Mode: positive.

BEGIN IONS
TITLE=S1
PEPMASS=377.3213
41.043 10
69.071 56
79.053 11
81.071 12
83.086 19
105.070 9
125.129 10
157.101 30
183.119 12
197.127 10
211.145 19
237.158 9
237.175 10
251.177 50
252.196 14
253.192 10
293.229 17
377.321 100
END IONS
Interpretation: Ion formula C28H41+; adduct and structure open. A better scan would help confirm this. RT = 10.2 min.
Peak formulas, by exact mass: 69.071: C5H9+; 79.053: C6H7+; 81.071: C6H9+; 83.086: C6H11+; 105.070: C8H9+; 157.101: C12H13+; 183.119: C14H15+; 293.229: C22H29+; 377.321: C28H41+ precursor
Possible structures (probability): 0.25 5,6-Epoxyergosterol, CC(C)C(C)C=CC(C)C1CCC2C3=CC4OC45CC(O)CCC5(C)C3CCC21C as [M+H-2H2O]+; 0.03 (3beta,22E,24R)-Ergosta-4,6,8(14),22-tetraen-3-ol, CC(C)C(C)C=CC(C)C1CCC2=C3C=CC4=CC(O)CCC4(C)C3CCC21C as [M+H-H2O]+; 0.72 other

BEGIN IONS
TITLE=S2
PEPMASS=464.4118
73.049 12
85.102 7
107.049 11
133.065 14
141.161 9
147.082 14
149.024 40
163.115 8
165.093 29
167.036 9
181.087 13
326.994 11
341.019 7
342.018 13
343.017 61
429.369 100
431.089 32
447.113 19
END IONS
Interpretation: Best ion formula, uncertain: C29H54NO3+. RT = 10.1 min

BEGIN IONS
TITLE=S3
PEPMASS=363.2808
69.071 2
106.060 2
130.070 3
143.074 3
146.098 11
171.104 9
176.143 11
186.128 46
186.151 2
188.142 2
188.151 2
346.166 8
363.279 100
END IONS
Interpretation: [M+H]+ of C25H34N2; best candidate, uncertain: Bis(2,6-diisopropylphenyl)carbodiimide, CC(C)c1cccc(C(C)C)c1N=C=Nc1c(C(C)C)cccc1C(C)C. A better scan would help confirm this. RT = 10.0 min.
Peak formulas, by exact mass: 69.071: C5H9+; 176.143: C12H18N+; 186.128: C13H16N+; 363.279: C25H35N2+ precursor
Possible structures for C25H34N2 [M+H]+ (probability): 0.59 Bis(2,6-diisopropylphenyl)carbodiimide, CC(C)c1cccc(C(C)C)c1N=C=Nc1c(C(C)C)cccc1C(C)C; 0.04 N,N'-bis[2,3-di(propan-2-yl)phenyl]methanediimine, CC(C)c1cccc(N=C=Nc2cccc(C(C)C)c2C(C)C)c1C(C)C; 0.04 N,N'-bis[2,4-di(propan-2-yl)phenyl]methanediimine, CC(C)c1ccc(N=C=Nc2ccc(C(C)C)cc2C(C)C)c(C(C)C)c1; 0.33 other

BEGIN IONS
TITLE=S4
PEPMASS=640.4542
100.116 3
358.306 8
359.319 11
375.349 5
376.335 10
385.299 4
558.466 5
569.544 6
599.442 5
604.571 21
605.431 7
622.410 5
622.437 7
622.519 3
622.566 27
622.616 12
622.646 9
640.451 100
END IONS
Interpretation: Best ion formula, uncertain: C37H63NNaO6+. This ion alone may not settle the call. RT = 10.2 min

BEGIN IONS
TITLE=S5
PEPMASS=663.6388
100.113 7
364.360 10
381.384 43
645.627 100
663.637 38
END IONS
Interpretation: Ion C42H83N2O3+, likely [M+H]+ of C42H82N2O3; structure open. Class: Fatty Acyls. RT = 10.2 min.
Peak formulas, by exact mass: 100.113: C6H14N+; 364.360: C24H46NO+; 381.384: C24H49N2O+; 645.627: C42H81N2O2+; 663.637: C42H83N2O3+ precursor
Possible structures (probability): 0.06 CCCCCCC(O)CCCCCCCCCCC(=O)NCCCCCCNC(=O)CCCCCCCCCCC(O)CCCCCC as [M+H-H2O]+; 0.06 CCCCCCCCC=CCCCCCCCC(=O)NCCCCCCNC(=O)CCCCCCCCCCC(O)CCCCCC as [M+H]+ (in silico); 0.88 other

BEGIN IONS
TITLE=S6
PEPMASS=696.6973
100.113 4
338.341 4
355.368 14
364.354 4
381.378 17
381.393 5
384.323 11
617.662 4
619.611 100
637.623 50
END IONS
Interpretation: Reads as inorganic or metal-containing ion. RT = 10.1 min

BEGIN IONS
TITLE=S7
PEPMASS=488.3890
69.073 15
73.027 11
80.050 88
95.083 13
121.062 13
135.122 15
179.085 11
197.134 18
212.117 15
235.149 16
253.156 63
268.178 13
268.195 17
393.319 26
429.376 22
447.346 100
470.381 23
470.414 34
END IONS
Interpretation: Best ion formula, uncertain: C34H50NO+. A better scan would help confirm this. RT = 10.0 min

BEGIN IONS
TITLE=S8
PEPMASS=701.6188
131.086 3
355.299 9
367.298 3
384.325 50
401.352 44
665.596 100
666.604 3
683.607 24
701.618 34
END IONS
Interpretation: Tentatively CCCCCCC(O)CCCCCCCCCCC(=O)NCc1cccc(CNC(=O)CCCCCCCCCCC(O)CCCCCC)c1 or a related isomer (C44H80N2O4, [M+H]+). Class: Fatty Acyls. RT = 10.0 min.
Peak formulas, by exact mass: 384.325: C26H42NO+; 401.352: C26H45N2O+; 665.596: C44H77N2O2+; 683.607: C44H79N2O3+; 701.618: C44H81N2O4+ precursor
Possible structures for C44H80N2O4 [M+H]+ (probability): 0.55 CCCCCCC(O)CCCCCCCCCCC(=O)NCc1cccc(CNC(=O)CCCCCCCCCCC(O)CCCCCC)c1; 0.05 CCCCCCC(O)CCCCCCCCCCC(=O)NCc1ccc(CNC(=O)CCCCCCCCCCC(O)CCCCCC)cc1; 0.40 other

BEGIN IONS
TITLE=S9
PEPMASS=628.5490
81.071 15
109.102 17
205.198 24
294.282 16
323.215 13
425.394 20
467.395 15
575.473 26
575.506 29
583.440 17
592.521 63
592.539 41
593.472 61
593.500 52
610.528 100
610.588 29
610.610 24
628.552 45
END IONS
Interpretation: Fragments with one fitting formula: 109.102 C8H13+, 81.071 C6H9+. RT = 10.0 min

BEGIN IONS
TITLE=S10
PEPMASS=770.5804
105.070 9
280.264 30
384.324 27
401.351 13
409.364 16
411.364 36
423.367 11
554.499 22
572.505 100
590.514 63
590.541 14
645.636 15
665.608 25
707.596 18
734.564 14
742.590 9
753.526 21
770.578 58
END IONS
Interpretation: Tentatively the lipid HexCer 37:3;O4 (C43H79NO10, [M+H]+). RT = 10.1 min.
Peak formulas, by exact mass: 105.070: C8H9+; 280.264: C18H34NO+; 411.364: C29H47O+; 423.367: C30H47O+; 572.505: C37H66NO3+; 590.514: C37H68NO4+; 590.541: C34H72NO6+; 734.564: C43H76NO8+; 742.590: C42H80NO9+; 770.578: C43H80NO10+ precursor

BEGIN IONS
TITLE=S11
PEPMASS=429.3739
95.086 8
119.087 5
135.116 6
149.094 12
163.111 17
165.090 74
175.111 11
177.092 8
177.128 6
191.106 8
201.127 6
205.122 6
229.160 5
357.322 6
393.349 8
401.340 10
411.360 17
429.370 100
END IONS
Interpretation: Ion formula C29H49O2+; adduct and structure open. RT = 10.1 min

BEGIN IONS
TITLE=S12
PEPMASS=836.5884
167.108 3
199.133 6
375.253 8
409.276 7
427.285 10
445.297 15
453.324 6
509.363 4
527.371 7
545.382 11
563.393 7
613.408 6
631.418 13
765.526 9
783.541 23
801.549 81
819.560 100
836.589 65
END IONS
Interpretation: Ion C47H82NO11+, likely [M+NH4]+ of C47H78O11; structure open. RT = 10.0 min.
Peak formulas, by exact mass: 199.133: C11H19O3+; 375.253: C23H35O4+; 409.276: C27H37O3+; 427.285: C27H39O4+; 445.297: C27H41O5+; 453.324: C26H45O6+; 527.371: C33H51O5+; 545.382: C33H53O6+; 563.393: C33H55O7+; 631.418: C37H59O8+; 765.526: C47H73O8+; 783.541: C47H75O9+; 801.549: C47H77O10+; 819.560: C47H79O11+; 836.589: C47H82NO11+ precursor

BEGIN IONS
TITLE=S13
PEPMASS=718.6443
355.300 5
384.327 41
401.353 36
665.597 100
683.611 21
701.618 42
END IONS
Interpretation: Ion C44H84N3O4+, likely [M+NH4]+ of C44H80N2O4; structure open. RT = 10.0 min.
Peak formulas, by exact mass: 355.300: C25H39O+; 384.327: C26H42NO+; 401.353: C26H45N2O+; 665.597: C44H77N2O2+; 683.611: C44H79N2O3+; 701.618: C44H81N2O4+
Possible structures for C44H80N2O4 [M+NH4]+ (probability): 0.30 CCCCCCC(O)CCCCCCCCCCC(=O)NCc1cccc(CNC(=O)CCCCCCCCCCC(O)CCCCCC)c1; 0.08 CCCCCCC(O)CCCCCCCCCCC(=O)NCc1ccc(CNC(=O)CCCCCCCCCCC(O)CCCCCC)cc1; 0.62 other

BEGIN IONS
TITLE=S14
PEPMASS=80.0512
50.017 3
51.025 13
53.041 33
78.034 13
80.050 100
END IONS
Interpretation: Ion formula C5H6N+; adduct and structure open. RT = 10.1 min

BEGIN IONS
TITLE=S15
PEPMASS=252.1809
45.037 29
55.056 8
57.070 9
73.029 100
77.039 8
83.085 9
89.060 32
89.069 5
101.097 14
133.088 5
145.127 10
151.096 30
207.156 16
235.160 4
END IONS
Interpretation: [M+NH4]+ of C11H22O5; best candidate, uncertain: 2-[2-(2-butoxyethoxy)ethoxy]ethyl formate, CCCCOCCOCCOCCOC=O. Class: Carboxylic acids and derivatives. RT = 10.0 min.
Peak formulas, by exact mass: 57.070: C4H9+; 73.029: C3H5O2+; 77.039: C6H5+; 83.085: C6H11+; 89.060: C4H9O2+; 101.097: C6H13O+; 151.096: C6H15O4+
Possible structures for C11H22O5 [M+NH4]+ (probability): 0.52 2-[2-(2-butoxyethoxy)ethoxy]ethyl formate, CCCCOCCOCCOCCOC=O; 0.48 other

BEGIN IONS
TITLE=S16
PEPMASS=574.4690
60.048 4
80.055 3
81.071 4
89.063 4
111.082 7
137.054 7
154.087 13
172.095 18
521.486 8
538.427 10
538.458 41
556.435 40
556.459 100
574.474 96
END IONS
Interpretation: Ion C32H64NO7+, likely [M+H]+ of C32H63NO7; structure open. A better scan would help confirm this. RT = 10.1 min.
Peak formulas, by exact mass: 111.082: C7H11O+; 154.087: C8H12NO2+; 556.459: C32H62NO6+; 574.474: C32H64NO7+ precursor

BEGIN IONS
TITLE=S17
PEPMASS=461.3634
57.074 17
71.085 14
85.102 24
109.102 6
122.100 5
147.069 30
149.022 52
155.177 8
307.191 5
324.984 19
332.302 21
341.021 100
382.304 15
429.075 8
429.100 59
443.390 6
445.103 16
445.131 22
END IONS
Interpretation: Ion formula C29H49O4+; adduct and structure open. A better scan would help confirm this. Much of the strong signal is not assigned to this ion. RT = 10.1 min

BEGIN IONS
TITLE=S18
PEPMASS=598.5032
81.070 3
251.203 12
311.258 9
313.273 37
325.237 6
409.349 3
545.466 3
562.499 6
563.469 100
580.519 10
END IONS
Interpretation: Best ion formula, uncertain: C35H68NO6+. RT = 10.0 min.
Peak formulas, by exact mass: 251.203: C16H27O2+; 311.258: C19H35O3+; 313.273: C19H37O3+; 325.237: C19H33O4+; 563.469: C35H63O5+

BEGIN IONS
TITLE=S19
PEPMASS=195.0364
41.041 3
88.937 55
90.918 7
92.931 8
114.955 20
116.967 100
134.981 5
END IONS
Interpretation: Reads as inorganic or metal-containing ion. RT = 10.0 min

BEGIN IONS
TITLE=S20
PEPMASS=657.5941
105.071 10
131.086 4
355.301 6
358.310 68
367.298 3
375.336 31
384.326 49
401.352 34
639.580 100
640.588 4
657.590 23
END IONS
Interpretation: Ion C42H77N2O3+, likely [M+H]+ of C42H76N2O3; structure open. Class: Fatty Acyls. RT = 10.1 min.
Peak formulas, by exact mass: 105.071: C8H9+; 355.301: C25H39O+; 358.310: C24H40NO+; 375.336: C24H43N2O+; 384.326: C26H42NO+; 401.352: C26H45N2O+; 639.580: C42H75N2O2+; 657.590: C42H77N2O3+ precursor

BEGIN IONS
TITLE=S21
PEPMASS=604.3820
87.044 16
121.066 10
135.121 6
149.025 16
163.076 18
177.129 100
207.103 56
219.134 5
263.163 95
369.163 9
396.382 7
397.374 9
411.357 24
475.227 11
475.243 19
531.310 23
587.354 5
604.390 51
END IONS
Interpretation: Likely Cc1cc(CCC(=O)OCCOCCOCCOC(=O)CCc2cc(C)c(O)c(C(C)(C)C)c2)cc(C(C)(C)C)c1O or a close isomer (C34H50O8, [M+NH4]+). Class: Benzene and substituted derivatives. RT = 10.0 min.
Peak formulas, by exact mass: 87.044: C4H7O2+; 121.066: C8H9O+; 149.025: C8H5O3+; 163.076: C10H11O2+; 177.129: C12H17O+; 207.103: C12H15O3+; 263.163: C16H23O3+; 587.354: C34H51O8+; 604.390: C34H54NO8+ precursor
Possible structures for C34H50O8 [M+NH4]+ (probability): 0.40 Cc1cc(CCC(=O)OCCOCCOCCOC(=O)CCc2cc(C)c(O)c(C(C)(C)C)c2)cc(C(C)(C)C)c1O; 0.60 other

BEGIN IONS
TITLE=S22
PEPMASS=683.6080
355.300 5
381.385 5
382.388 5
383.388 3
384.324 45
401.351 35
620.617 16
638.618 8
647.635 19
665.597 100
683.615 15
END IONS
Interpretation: Neutral losses: H2O to 665.597, HCl to 647.635. Candidate ion formulas, none certain: C44H79N2O3+ (score 0.39, explains 81%). RT = 10.1 min

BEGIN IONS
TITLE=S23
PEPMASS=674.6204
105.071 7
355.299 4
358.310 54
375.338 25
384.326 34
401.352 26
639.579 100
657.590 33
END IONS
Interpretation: Best ion formula, uncertain: C42H80N3O3+. This ion alone may not settle the call. RT = 10.1 min.
Peak formulas, by exact mass: 105.071: C8H9+; 375.338: C24H43N2O+; 384.326: C21H42N3O3+; 401.352: C26H45N2O+; 639.579: C42H75N2O2+; 657.590: C42H77N2O3+

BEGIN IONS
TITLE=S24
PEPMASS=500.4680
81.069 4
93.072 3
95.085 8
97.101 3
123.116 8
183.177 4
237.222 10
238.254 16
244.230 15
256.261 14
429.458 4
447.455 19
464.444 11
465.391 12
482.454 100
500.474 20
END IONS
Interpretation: Tentatively the lipid Cer 30:0;O3 (C30H61NO4, [M+H]+). RT = 10.1 min.
Peak formulas, by exact mass: 81.069: C6H9+; 95.085: C7H11+; 123.116: C9H15+; 237.222: C16H29O+; 238.254: C16H32N+; 244.230: C14H30NO2+; 464.444: C30H58NO2+; 482.454: C30H60NO3+; 500.474: C30H62NO4+ precursor

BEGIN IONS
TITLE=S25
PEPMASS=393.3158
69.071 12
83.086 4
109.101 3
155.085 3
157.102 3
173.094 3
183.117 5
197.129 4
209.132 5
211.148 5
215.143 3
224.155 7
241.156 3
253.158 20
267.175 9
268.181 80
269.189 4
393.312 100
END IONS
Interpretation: Candidate ion formulas, none certain: C28H41O+ (score 0.81, explains 83%); C23H41N2O3+ (score 0.11, explains 89%). If C28H41O+: assigned ions: 269.189 C19H25O+, 267.175 C19H23O+, 253.158 C18H21O+, 215.143 C15H19O+, 211.148 C16H19+, 209.132 C16H17+, 183.117 C14H15+, 157.102 C12H13+, 155.085 C12H11+, 83.086 C6H11+, 69.071 C5H9+. RT = 10.0 min

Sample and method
Source given for the study: unidentified soil organisms
MS platform: TripleTOF 5600
Material: soil
Method: positive mode, TripleTOF 5600
Title: Nitrogen deposition soil samples
Tags: untargeted soil metabolomics
